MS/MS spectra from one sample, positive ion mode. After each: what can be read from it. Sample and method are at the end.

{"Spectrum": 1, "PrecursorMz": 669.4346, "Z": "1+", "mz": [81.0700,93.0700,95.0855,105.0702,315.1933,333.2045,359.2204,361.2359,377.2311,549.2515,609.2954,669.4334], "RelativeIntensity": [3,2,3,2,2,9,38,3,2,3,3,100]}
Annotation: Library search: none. Formula candidates: C38H62NaO8+, score 0.36. Fragments with one fitting formula: 95.0855 C7H11+, 93.0700 C7H9+, 81.0700 C6H9+. tR 842 s.

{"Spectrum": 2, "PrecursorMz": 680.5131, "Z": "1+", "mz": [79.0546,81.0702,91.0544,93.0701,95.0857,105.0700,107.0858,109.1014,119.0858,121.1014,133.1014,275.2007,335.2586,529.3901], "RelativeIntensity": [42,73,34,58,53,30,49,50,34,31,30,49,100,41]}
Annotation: Best ion formula, uncertain: C39H70NO8+. tR 830 s.
Peak assignments: 335.2586 C21H35O3+; 275.2007 C18H27O2+; 133.1014 C10H13+; 121.1014 C9H13+; 119.0858 C9H11+; 109.1014 C8H13+; 107.0858 C8H11+; 105.0700 C8H9+; 95.0857 C7H11+; 93.0701 C7H9+; 91.0544 C7H7+; 81.0702 C6H9+; 79.0546 C6H7+

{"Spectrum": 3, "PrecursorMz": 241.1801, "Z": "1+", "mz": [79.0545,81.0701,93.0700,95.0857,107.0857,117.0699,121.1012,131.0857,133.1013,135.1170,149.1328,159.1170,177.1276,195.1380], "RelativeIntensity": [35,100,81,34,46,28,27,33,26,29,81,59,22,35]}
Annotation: A weak lead: FA 12:2;O ethyl ester, C14H24O3, [M+H]+. tR 775 s.
Peak assignments: 195.1380 C12H19O2+; 177.1276 C12H17O+; 159.1170 C12H15+; 149.1328 C11H17+; 135.1170 C10H15+; 131.0857 C10H11+; 121.1012 C9H13+; 117.0699 C9H9+; 107.0857 C8H11+; 95.0857 C7H11+; 93.0700 C7H9+; 81.0701 C6H9+; 79.0545 C6H7+

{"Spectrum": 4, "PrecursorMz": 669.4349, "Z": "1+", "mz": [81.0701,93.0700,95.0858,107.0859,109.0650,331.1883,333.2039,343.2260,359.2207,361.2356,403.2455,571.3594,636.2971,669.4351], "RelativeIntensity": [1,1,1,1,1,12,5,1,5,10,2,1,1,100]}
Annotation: Likely formula C38H62O8 ([M+Na]+, ion C38H62NaO8+). tR 815 s.
Peak assignments: 669.4351 precursor; 571.3594 C32H52NaO7+; 403.2455 C22H36NaO5+; 361.2356 C20H34NaO4+; 333.2039 C18H30NaO4+; 331.1883 C18H28NaO4+; 109.0650 C7H9O+; 107.0859 C8H11+; 95.0858 C7H11+; 93.0700 C7H9+; 81.0701 C6H9+

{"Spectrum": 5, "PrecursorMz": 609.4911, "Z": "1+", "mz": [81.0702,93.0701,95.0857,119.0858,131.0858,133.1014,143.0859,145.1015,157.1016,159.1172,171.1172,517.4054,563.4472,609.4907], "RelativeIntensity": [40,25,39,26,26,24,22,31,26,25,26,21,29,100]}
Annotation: Best ion formula, uncertain: C40H65O4+. A better scan would help confirm this. tR 790 s.
Peak assignments: 609.4907 precursor; 563.4472 C38H59O3+; 171.1172 C13H15+; 159.1172 C12H15+; 157.1016 C12H13+; 145.1015 C11H13+; 143.0859 C11H11+; 133.1014 C10H13+; 131.0858 C10H11+; 119.0858 C9H11+; 95.0857 C7H11+; 93.0701 C7H9+; 81.0702 C6H9+

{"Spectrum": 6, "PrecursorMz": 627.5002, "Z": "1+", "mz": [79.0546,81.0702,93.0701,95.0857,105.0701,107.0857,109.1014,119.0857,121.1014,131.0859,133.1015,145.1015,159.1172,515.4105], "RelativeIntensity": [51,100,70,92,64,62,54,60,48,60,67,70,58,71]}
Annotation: Best ion formula, uncertain: C40H67O5+. tR 796 s.
Peak assignments: 515.4105 C33H55O4+; 159.1172 C12H15+; 145.1015 C11H13+; 133.1015 C10H13+; 131.0859 C10H11+; 121.1014 C9H13+; 119.0857 C9H11+; 109.1014 C8H13+; 107.0857 C8H11+; 105.0701 C8H9+; 95.0857 C7H11+; 93.0701 C7H9+; 81.0702 C6H9+; 79.0546 C6H7+

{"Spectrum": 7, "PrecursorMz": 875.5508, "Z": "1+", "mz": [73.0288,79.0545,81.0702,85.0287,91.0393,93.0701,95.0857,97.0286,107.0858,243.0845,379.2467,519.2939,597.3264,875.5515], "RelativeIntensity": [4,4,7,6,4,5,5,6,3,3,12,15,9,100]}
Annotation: Likely formula C47H80O13 ([M+Na]+, ion C47H80NaO13+). tR 829 s.
Peak assignments: 875.5515 precursor; 243.0845 C9H16NaO6+; 107.0858 C8H11+; 97.0286 C5H5O2+; 95.0857 C7H11+; 93.0701 C7H9+; 91.0393 C3H7O3+; 85.0287 C4H5O2+; 81.0702 C6H9+; 79.0545 C6H7+; 73.0288 C3H5O2+

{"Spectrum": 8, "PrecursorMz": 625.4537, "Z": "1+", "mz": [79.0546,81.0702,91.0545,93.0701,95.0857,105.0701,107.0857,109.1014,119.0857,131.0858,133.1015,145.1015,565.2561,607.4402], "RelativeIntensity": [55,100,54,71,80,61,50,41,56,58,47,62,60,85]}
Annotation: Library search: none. Formula candidates: C32H65O11+, score 0.63. Top candidate: [M+H]+ of C32H64O11. Under C32H65O11+: assigned ions: 607.4402 C32H63O10+, 145.1015 C11H13+, 133.1015 C10H13+, 131.0858 C10H11+, 119.0857 C9H11+, 109.1014 C8H13+, 107.0857 C8H11+, 105.0701 C8H9+, 95.0857 C7H11+, 93.0701 C7H9+, 91.0545 C7H7+, 81.0702 C6H9+, 79.0546 C6H7+. tR 809 s.

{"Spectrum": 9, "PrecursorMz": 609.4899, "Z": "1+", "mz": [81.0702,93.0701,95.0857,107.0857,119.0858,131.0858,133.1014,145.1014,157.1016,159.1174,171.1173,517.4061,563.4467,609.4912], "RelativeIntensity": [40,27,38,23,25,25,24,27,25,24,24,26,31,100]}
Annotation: Best ion formula, uncertain: C40H65O4+. A better scan would help confirm this. tR 800 s.
Peak assignments: 609.4912 precursor; 563.4467 C38H59O3+; 171.1173 C13H15+; 159.1174 C12H15+; 157.1016 C12H13+; 145.1014 C11H13+; 133.1014 C10H13+; 131.0858 C10H11+; 119.0858 C9H11+; 107.0857 C8H11+; 95.0857 C7H11+; 93.0701 C7H9+; 81.0702 C6H9+

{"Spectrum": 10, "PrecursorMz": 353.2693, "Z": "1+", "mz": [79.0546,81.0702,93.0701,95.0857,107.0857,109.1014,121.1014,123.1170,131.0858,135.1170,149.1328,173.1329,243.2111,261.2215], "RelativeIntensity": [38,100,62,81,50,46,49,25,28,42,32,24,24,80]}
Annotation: A weak lead: MG 18:3, C21H36O4, [M+H]+. tR 782 s.
Peak assignments: 261.2215 C18H29O+; 243.2111 C18H27+; 173.1329 C13H17+; 149.1328 C11H17+; 135.1170 C10H15+; 131.0858 C10H11+; 123.1170 C9H15+; 121.1014 C9H13+; 109.1014 C8H13+; 107.0857 C8H11+; 95.0857 C7H11+; 93.0701 C7H9+; 81.0702 C6H9+; 79.0546 C6H7+

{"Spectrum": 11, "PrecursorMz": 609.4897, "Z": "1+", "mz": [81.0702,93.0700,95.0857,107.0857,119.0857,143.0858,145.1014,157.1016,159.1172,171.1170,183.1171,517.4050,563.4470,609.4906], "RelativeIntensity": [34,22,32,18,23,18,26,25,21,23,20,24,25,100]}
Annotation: Best ion formula, uncertain: C40H65O4+. A better scan would help confirm this. tR 789 s.
Peak assignments: 609.4906 precursor; 563.4470 C38H59O3+; 183.1171 C14H15+; 171.1170 C13H15+; 159.1172 C12H15+; 157.1016 C12H13+; 145.1014 C11H13+; 143.0858 C11H11+; 119.0857 C9H11+; 107.0857 C8H11+; 95.0857 C7H11+; 93.0700 C7H9+; 81.0702 C6H9+

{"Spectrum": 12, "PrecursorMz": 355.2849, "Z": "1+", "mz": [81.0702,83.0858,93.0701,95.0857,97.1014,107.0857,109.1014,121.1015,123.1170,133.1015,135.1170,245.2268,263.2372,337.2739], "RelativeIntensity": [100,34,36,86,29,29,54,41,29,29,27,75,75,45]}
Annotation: Likely formula C21H38O4 ([M+H]+, ion C21H39O4+). tR 806 s.
Peak assignments: 337.2739 C21H37O3+; 263.2372 C18H31O+; 245.2268 C18H29+; 135.1170 C10H15+; 133.1015 C10H13+; 123.1170 C9H15+; 121.1015 C9H13+; 109.1014 C8H13+; 107.0857 C8H11+; 97.1014 C7H13+; 95.0857 C7H11+; 93.0701 C7H9+; 83.0858 C6H11+; 81.0702 C6H9+

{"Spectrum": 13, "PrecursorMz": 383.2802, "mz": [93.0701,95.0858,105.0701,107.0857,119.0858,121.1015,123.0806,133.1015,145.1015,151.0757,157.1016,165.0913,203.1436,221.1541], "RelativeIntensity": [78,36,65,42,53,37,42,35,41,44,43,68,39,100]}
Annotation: Best ion formula, uncertain: C22H39O5+. A better scan would help confirm this. tR 779 s.
Peak assignments: 221.1541 C14H21O2+; 203.1436 C14H19O+; 165.0913 C10H13O2+; 157.1016 C12H13+; 151.0757 C9H11O2+; 145.1015 C11H13+; 133.1015 C10H13+; 123.0806 C8H11O+; 121.1015 C9H13+; 119.0858 C9H11+; 107.0857 C8H11+; 105.0701 C8H9+; 95.0858 C7H11+; 93.0701 C7H9+

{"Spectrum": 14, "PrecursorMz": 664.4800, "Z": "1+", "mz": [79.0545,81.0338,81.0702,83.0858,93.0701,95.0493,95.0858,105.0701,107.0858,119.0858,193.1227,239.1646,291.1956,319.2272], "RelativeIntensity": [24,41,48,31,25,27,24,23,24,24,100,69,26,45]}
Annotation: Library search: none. Formula candidates: C38H66NO8+, score 0.56. Under C38H66NO8+: fragment formulas: 319.2272 C20H31O3+, 291.1956 C18H27O3+, 239.1646 C14H23O3+, 193.1227 C12H17O2+, 119.0858 C9H11+, 107.0858 C8H11+, 105.0701 C8H9+, 95.0858 C7H11+, 95.0493 C6H7O+, 93.0701 C7H9+, 83.0858 C6H11+, 81.0702 C6H9+, 81.0338 C5H5O+, 79.0545 C6H7+. tR 833 s.

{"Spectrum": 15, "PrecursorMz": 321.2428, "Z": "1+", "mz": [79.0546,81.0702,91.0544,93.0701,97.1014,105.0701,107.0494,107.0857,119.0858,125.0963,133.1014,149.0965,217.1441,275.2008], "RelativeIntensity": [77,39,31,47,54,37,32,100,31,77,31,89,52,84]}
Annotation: A weak lead: FA 18:4;O ethyl ester, C20H32O3, [M+H]+. tR 802 s.
Peak assignments: 275.2008 C18H27O2+; 149.0965 C10H13O+; 133.1014 C10H13+; 125.0963 C8H13O+; 119.0858 C9H11+; 107.0857 C8H11+; 107.0494 C7H7O+; 105.0701 C8H9+; 97.1014 C7H13+; 93.0701 C7H9+; 91.0544 C7H7+; 81.0702 C6H9+; 79.0546 C6H7+

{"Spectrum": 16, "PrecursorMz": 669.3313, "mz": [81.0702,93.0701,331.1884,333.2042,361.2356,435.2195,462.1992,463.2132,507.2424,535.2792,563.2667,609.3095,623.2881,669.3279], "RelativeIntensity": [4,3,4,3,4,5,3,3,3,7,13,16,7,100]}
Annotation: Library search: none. Formula: undetermined. Mass differences fit C2H6O to 623.2881, C2H4O2 to 609.3095. Fragments with one fitting formula: 93.0701 C7H9+, 81.0702 C6H9+. tR 820 s.

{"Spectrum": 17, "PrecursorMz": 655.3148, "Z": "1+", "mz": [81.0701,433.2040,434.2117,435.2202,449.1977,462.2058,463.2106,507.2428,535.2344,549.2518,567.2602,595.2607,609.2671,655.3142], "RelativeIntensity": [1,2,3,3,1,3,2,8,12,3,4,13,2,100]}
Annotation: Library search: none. Formula: undetermined. Fragments with one fitting formula: 81.0701 C6H9+. tR 786 s.

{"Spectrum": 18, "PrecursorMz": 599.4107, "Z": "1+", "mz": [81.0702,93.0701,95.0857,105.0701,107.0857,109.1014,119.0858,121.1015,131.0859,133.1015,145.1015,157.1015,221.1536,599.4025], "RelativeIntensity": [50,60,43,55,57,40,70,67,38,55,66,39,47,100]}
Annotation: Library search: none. Formula candidates: C40H55O4+, score 0.84. Top candidate: [M+H]+ of C40H54O4. Under C40H55O4+: fragments: 221.1536 C14H21O2+, 157.1015 C12H13+, 145.1015 C11H13+, 133.1015 C10H13+, 131.0859 C10H11+, 121.1015 C9H13+, 119.0858 C9H11+, 109.1014 C8H13+, 107.0857 C8H11+, 105.0701 C8H9+, 95.0857 C7H11+, 93.0701 C7H9+, 81.0702 C6H9+. tR 848 s.

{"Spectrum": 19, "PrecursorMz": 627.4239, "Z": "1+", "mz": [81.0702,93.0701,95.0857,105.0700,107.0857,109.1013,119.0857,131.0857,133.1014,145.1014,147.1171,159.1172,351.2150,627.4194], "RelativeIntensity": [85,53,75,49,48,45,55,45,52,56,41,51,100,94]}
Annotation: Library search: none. Formula candidates: C36H60NaO7+, score 0.19. Fragments with one fitting formula: 159.1172 C12H15+, 147.1171 C11H15+, 145.1014 C11H13+, 133.1014 C10H13+, 131.0857 C10H11+, 119.0857 C9H11+, 109.1013 C8H13+, 107.0857 C8H11+, 105.0700 C8H9+, 95.0857 C7H11+, 93.0701 C7H9+, 81.0702 C6H9+. tR 791 s.

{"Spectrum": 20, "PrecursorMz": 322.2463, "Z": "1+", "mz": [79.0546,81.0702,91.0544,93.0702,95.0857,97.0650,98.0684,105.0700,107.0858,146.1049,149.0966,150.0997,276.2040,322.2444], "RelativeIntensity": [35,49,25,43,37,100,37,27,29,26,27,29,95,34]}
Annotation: Likely formula C20H32O3 ([M+H]+, ion C20H33O3+). What was isolated is the M+1 isotope of that ion. tR 778 s.

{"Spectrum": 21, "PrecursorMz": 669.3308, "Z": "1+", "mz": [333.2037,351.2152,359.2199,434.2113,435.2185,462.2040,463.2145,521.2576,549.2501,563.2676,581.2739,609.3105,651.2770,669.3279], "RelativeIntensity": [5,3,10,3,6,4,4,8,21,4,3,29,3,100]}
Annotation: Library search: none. Formula: undetermined. Mass differences fit C2H4O2 to 609.3105. tR 833 s.

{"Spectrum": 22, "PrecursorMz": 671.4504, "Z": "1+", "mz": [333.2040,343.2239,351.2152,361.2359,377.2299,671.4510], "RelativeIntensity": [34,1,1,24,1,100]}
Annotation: Best ion formula, uncertain: C38H64NaO8+. tR 795 s.
Peak assignments: 671.4510 precursor; 377.2299 C20H34NaO5+; 361.2359 C20H34NaO4+; 343.2239 C20H32NaO3+; 333.2040 C18H30NaO4+

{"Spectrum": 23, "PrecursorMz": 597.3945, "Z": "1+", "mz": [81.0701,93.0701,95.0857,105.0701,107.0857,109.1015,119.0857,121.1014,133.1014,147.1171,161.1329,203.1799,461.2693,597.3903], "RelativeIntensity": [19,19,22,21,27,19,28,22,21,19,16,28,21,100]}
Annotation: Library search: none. Formula candidates: C40H53O4+, score 0.84. Top candidate: [M+H]+ of C40H52O4. Under C40H53O4+: fragments: 461.2693 C30H37O4+, 203.1799 C15H23+, 161.1329 C12H17+, 147.1171 C11H15+, 133.1014 C10H13+, 121.1014 C9H13+, 119.0857 C9H11+, 109.1015 C8H13+, 107.0857 C8H11+, 105.0701 C8H9+, 95.0857 C7H11+, 93.0701 C7H9+, 81.0701 C6H9+. tR 807 s.

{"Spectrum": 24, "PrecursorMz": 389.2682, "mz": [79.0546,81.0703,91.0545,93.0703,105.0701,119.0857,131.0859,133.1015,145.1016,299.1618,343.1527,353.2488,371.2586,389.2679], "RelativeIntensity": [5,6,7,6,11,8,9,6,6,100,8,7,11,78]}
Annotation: Best ion formula, uncertain: C24H37O4+. The call may need more than this one scan. tR 802 s.

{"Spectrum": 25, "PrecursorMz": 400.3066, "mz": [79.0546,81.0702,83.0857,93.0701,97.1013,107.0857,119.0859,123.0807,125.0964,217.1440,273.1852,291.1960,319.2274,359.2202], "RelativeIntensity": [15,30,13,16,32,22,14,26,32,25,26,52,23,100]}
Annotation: Likely formula C22H38O5 ([M+NH4]+, ion C22H42NO5+). A better scan would help confirm this. tR 778 s.
Peak assignments: 319.2274 C20H31O3+; 217.1440 C11H21O4+; 125.0964 C8H13O+; 123.0807 C8H11O+; 119.0859 C9H11+; 107.0857 C8H11+; 97.1013 C7H13+; 93.0701 C7H9+; 83.0857 C6H11+; 81.0702 C6H9+; 79.0546 C6H7+

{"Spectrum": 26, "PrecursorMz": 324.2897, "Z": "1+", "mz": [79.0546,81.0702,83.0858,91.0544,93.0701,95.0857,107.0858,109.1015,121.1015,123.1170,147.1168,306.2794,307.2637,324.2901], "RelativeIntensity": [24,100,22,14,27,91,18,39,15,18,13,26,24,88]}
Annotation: Likely formula C20H37NO2 ([M+H]+, ion C20H38NO2+). tR 792 s.
Peak assignments: 324.2901 precursor; 307.2637 C20H35O2+; 306.2794 C20H36NO+; 147.1168 C11H15+; 123.1170 C9H15+; 121.1015 C9H13+; 109.1015 C8H13+; 107.0858 C8H11+; 95.0857 C7H11+; 93.0701 C7H9+; 91.0544 C7H7+; 83.0858 C6H11+; 81.0702 C6H9+; 79.0546 C6H7+

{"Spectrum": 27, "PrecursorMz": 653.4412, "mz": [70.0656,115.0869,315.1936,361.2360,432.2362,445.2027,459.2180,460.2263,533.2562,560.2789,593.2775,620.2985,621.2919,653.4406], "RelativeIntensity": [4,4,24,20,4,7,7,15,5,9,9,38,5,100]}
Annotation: Best ion formula, uncertain: C40H61O7+. tR 834 s.

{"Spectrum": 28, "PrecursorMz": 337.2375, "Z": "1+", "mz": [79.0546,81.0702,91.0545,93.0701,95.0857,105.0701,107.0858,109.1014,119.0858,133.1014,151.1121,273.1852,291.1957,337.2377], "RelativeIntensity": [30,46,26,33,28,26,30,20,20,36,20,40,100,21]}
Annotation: A weak lead: FA 18:4;O2 ethyl ester, C20H32O4, [M+H]+. tR 801 s.
Peak assignments: 337.2377 precursor; 291.1957 C18H27O3+; 273.1852 C18H25O2+; 151.1121 C10H15O+; 133.1014 C10H13+; 119.0858 C9H11+; 109.1014 C8H13+; 107.0858 C8H11+; 105.0701 C8H9+; 95.0857 C7H11+; 93.0701 C7H9+; 91.0545 C7H7+; 81.0702 C6H9+; 79.0546 C6H7+

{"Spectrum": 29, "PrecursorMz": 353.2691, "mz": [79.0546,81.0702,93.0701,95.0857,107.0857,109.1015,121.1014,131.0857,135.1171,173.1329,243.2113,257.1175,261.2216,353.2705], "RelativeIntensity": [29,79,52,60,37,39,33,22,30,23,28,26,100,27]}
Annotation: A weak lead: MG 18:3, C21H36O4, [M+H]+. tR 791 s.
Peak assignments: 353.2705 precursor; 261.2216 C18H29O+; 243.2113 C18H27+; 173.1329 C13H17+; 135.1171 C10H15+; 131.0857 C10H11+; 121.1014 C9H13+; 109.1015 C8H13+; 107.0857 C8H11+; 95.0857 C7H11+; 93.0701 C7H9+; 81.0702 C6H9+; 79.0546 C6H7+

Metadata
Species named by the depositors: Solanum lycopersicum
MS platform: Q Exactive
Preparation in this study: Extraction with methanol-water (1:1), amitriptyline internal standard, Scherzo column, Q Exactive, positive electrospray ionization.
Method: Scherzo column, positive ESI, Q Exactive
Extract: methanol-water (1:1)
Material: soil
Study: Tomato Endophyte Positive Mode
